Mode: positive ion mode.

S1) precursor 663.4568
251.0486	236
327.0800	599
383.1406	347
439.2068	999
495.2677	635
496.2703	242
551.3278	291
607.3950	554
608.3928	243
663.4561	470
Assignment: [M+H]+ of C42H63O4P, probably Tris(2,4-di-tert-butylphenyl)phosphate, CC(C)(C)c1ccc(OP(=O)(Oc2ccc(C(C)(C)C)cc2C(C)(C)C)Oc2ccc(C(C)(C)C)cc2C(C)(C)C)c(C(C)(C)C)c1. RT = 594 s

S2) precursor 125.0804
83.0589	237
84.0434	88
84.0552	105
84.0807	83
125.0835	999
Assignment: Tentative composition C5H9N4+. RT = 598 s

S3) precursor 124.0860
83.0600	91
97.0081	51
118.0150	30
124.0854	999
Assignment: Tentative composition C6H10N3+. This scan alone may not settle the call. Estimated probability 0.87. RT = 497 s.
Peaks: 124.0854 C6H10N3+ precursor; 83.0600 C4H7N2+ (loss of C2H3N)

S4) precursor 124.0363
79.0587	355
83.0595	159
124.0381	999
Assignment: Tentative composition C4H7NNaO2+. This scan alone may not settle the call. RT = 481 s

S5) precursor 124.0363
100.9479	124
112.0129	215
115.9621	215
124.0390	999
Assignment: Tentative composition C4H7NNaO2+. This scan alone may not settle the call. RT = 478 s

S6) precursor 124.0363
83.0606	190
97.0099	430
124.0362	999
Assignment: Tentative composition C4H7NNaO2+. This scan alone may not settle the call. RT = 487 s

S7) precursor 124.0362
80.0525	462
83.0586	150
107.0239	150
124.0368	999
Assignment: Tentative composition C4H7NNaO2+. This scan alone may not settle the call. RT = 484 s

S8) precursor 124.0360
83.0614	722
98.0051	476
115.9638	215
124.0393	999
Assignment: Tentative composition C4H7NNaO2+. This scan alone may not settle the call. RT = 477 s

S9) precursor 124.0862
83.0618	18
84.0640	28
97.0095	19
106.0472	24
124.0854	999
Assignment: Tentative composition C6H10N3+. This scan alone may not settle the call. RT = 576 s

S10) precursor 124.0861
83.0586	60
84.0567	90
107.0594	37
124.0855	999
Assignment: Tentative composition C6H10N3+. This scan alone may not settle the call. RT = 591 s

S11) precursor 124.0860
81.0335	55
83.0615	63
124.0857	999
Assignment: Tentative composition C6H10N3+. This scan alone may not settle the call. RT = 573 s

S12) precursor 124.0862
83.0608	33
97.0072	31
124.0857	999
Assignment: Tentative composition C6H10N3+. This scan alone may not settle the call. Estimated probability 0.87. RT = 501 s.
Peaks: 124.0857 C6H10N3+ precursor; 83.0608 C4H7N2+ (loss of C2H3N)

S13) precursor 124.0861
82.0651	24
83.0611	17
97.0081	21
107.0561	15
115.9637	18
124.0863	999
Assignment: Ion formula C6H10N3+; adduct and structure open. This scan alone may not settle the call. RT = 500 s

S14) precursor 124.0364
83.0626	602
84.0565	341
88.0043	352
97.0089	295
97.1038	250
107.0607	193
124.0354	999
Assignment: Tentative composition C4H7NNaO2+. This scan alone may not settle the call. RT = 479 s

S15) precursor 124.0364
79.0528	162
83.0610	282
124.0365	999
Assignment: Tentative composition C4H7NNaO2+. This scan alone may not settle the call. RT = 474 s

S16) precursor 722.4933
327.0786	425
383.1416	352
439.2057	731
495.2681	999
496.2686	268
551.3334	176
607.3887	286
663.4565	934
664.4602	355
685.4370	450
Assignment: Tentative composition C44H69NO5P+. Estimated probability 0.58. RT = 595 s.
Peaks: 663.4565 C42H64O4P+ (loss of C2H5NO); 607.3887 C38H56O4P+; 495.2681 C30H40O4P+; 439.2057 C26H32O4P+

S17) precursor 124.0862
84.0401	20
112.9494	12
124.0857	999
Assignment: Ion formula C6H10N3+; adduct and structure open. This scan alone may not settle the call. RT = 507 s

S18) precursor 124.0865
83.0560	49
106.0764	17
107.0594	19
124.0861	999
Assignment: Ion formula C6H10N3+; adduct and structure open. RT = 583 s

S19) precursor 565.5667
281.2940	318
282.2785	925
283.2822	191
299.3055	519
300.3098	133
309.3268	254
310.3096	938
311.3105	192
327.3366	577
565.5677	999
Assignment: [M+H]+ of C36H72N2O2; probably N-[2-(hexadecanoylamino)ethyl]octadecanamide, CCCCCCCCCCCCCCCCCC(=O)NCCNC(=O)CCCCCCCCCCCCCCC or a near isomer. Likely class: Fatty Acyls. Estimated probability 0.73. RT = 573 s.
Structure candidates for C36H72N2O2 [M+H]+, most likely first: N-[2-(hexadecanoylamino)ethyl]octadecanamide, CCCCCCCCCCCCCCCCCC(=O)NCCNC(=O)CCCCCCCCCCCCCCC 73%; none of these 27%
Peaks: 565.5677 C36H73N2O2+ precursor; 327.3366 C20H43N2O+; 310.3096 C20H40NO+; 309.3268 C20H41N2+; 299.3055 C18H39N2O+; 282.2785 C18H36NO+; 281.2940 C18H37N2+

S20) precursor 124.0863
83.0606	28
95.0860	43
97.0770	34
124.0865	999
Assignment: Ion formula C6H10N3+; adduct and structure open. Estimated probability 0.92. RT = 575 s.
Peaks: 124.0865 C6H10N3+ precursor; 97.0770 C5H9N2+ (loss of HCN); 83.0606 C4H7N2+ (loss of C2H3N)

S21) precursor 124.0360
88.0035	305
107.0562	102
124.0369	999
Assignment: Tentative composition C4H7NNaO2+. This scan alone may not settle the call. RT = 473 s

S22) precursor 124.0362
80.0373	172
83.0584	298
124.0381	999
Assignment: Tentative composition C4H7NNaO2+. This scan alone may not settle the call. RT = 485 s

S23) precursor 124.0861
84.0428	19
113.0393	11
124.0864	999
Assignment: Ion formula C6H10N3+; adduct and structure open. This scan alone may not settle the call. RT = 517 s

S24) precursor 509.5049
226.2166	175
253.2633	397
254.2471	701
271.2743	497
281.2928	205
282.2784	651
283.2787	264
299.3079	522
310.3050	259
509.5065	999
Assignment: Tentatively N-[2-(tetradecanoylamino)ethyl]hexadecanamide, CCCCCCCCCCCCCCCC(=O)NCCNC(=O)CCCCCCCCCCCCC or a related isomer (C32H64N2O2, [M+H]+). This scan alone may not settle the call. Estimated probability 0.67. RT = 560 s.
Structure candidates for C32H64N2O2 [M+H]+, most likely first: N-[2-(tetradecanoylamino)ethyl]hexadecanamide, CCCCCCCCCCCCCCCC(=O)NCCNC(=O)CCCCCCCCCCCCC 67%; none of these 33%
Peaks: 509.5065 C32H65N2O2+ precursor; 282.2784 C18H36NO+; 271.2743 C16H35N2O+; 254.2471 C16H32NO+; 253.2633 C16H33N2+; 226.2166 C14H28NO+

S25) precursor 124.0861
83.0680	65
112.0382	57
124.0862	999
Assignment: Ion formula C6H10N3+; adduct and structure open. This scan alone may not settle the call. RT = 566 s

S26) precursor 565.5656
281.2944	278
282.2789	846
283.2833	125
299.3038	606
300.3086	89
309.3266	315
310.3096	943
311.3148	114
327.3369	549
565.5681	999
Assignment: [M+H]+ of C36H72N2O2; probably N-[2-(hexadecanoylamino)ethyl]octadecanamide, CCCCCCCCCCCCCCCCCC(=O)NCCNC(=O)CCCCCCCCCCCCCCC or a near isomer. Estimated probability 0.72. RT = 571 s.
Structure candidates for C36H72N2O2 [M+H]+, most likely first: N-[2-(hexadecanoylamino)ethyl]octadecanamide, CCCCCCCCCCCCCCCCCC(=O)NCCNC(=O)CCCCCCCCCCCCCCC 72%; none of these 28%
Peaks: 565.5681 C36H73N2O2+ precursor; 327.3369 C20H43N2O+; 310.3096 C20H40NO+; 309.3266 C20H41N2+; 299.3038 C18H39N2O+; 282.2789 C18H36NO+; 281.2944 C18H37N2+

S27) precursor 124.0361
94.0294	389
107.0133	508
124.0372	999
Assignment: Tentative composition C4H7NNaO2+. This scan alone may not settle the call. RT = 477 s

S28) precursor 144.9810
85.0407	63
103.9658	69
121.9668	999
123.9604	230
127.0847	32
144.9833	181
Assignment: Tentative composition C2H7ClO3P+. This scan alone may not settle the call. Much of the strong signal is not assigned to this ion. RT = 599 s

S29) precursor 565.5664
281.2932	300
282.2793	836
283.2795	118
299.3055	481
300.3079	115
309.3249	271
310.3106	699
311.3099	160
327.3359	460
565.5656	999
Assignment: [M+H]+ of C36H72N2O2; probably N-[2-(hexadecanoylamino)ethyl]octadecanamide, CCCCCCCCCCCCCCCCCC(=O)NCCNC(=O)CCCCCCCCCCCCCCC or a near isomer. Likely class: Fatty Acyls. Estimated probability 0.72. RT = 572 s.
Structure candidates for C36H72N2O2 [M+H]+, most likely first: N-[2-(hexadecanoylamino)ethyl]octadecanamide, CCCCCCCCCCCCCCCCCC(=O)NCCNC(=O)CCCCCCCCCCCCCCC 72%; none of these 28%
Peaks: 565.5656 C36H73N2O2+ precursor; 327.3359 C20H43N2O+; 310.3106 C20H40NO+; 309.3249 C20H41N2+; 299.3055 C18H39N2O+; 282.2793 C18H36NO+; 281.2932 C18H37N2+

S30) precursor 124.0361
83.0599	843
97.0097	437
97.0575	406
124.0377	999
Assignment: Tentative composition C4H7NNaO2+. This scan alone may not settle the call. RT = 486 s

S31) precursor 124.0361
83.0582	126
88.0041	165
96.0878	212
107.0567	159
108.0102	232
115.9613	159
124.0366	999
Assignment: Tentative composition C4H7NNaO2+. This scan alone may not settle the call. RT = 472 s

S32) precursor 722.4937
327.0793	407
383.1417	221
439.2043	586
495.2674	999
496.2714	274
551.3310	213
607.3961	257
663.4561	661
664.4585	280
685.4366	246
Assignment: Tentative composition C44H69NO5P+. Estimated probability 0.58. RT = 594 s.
Peaks: 663.4561 C42H64O4P+ (loss of C2H5NO); 551.3310 C34H48O4P+; 495.2674 C30H40O4P+; 439.2043 C26H32O4P+

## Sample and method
Sample: blank injection
